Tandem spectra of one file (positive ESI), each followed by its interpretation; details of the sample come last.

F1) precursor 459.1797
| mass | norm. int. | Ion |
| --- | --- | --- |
| 137.0597 | 100 | C8H9O2+ |
| 175.0753 | 74 | C11H11O2+ |
| 187.0753 | 24 | C12H11O2+ |
| 297.1120 | 17 | C18H17O4+ |
| 303.1011 | 15 |  |
| 265.0858 | 15 | C17H13O3+ |
| 459.1803 | 13 | precursor |
| 147.0804 | 12 | C10H11O+ |
| 91.0548 | 11 | C7H7+ |
| 309.1121 | 11 | C19H17O4+ |
| 427.1540 | 10 | C27H23O5+ |
| 119.0858 | 10 | C9H11+ |
| 122.0364 | 9 |  |
| 161.0596 | 9 | C10H9O2+ |
-> Tentative composition C28H27O6+. Collision energy 27.5.

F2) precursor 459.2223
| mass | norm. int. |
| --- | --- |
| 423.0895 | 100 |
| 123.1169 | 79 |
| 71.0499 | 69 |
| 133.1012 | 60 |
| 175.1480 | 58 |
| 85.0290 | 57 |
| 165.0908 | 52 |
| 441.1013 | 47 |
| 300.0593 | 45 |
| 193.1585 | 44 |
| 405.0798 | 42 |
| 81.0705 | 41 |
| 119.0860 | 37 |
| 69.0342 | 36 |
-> Fragments with one fitting formula: 133.1012 C10H13+, 123.1169 C9H15+, 119.0860 C9H11+, 85.0290 C4H5O2+. Collision energy 27.5.

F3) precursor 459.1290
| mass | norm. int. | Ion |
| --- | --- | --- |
| 208.0287 | 100 |  |
| 182.0495 | 79 |  |
| 327.0866 | 52 | C10H19N2O8S+ |
| 134.0462 | 11 | C5H4N5+ |
| 165.0230 | 10 | C6H5N4S+ |
| 70.0659 | 7 | C4H8N+ |
| 72.0815 | 5 | C4H10N+ |
| 86.0970 | 4 | C5H12N+ |
-> [M+H]+ of C16H22N6O8S, probably CSc1nc(NC(=O)NC(C(=O)O)C(C)O)c2ncn(C3OC(CO)C(O)C3O)c2n1. Class: Purine nucleosides. Collision energy 27.5.
Chance of each structure for C16H22N6O8S [M+H]+: CSc1nc(NC(=O)NC(C(=O)O)C(C)O)c2ncn(C3OC(CO)C(O)C3O)c2n1: 0.72; other: 0.28

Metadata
Species named by the depositors: Passiflora edulis
Acquired on: Q Exactive
Title: Reference metabolome of Passiflora edulis, several tissues, redundant spectra removed
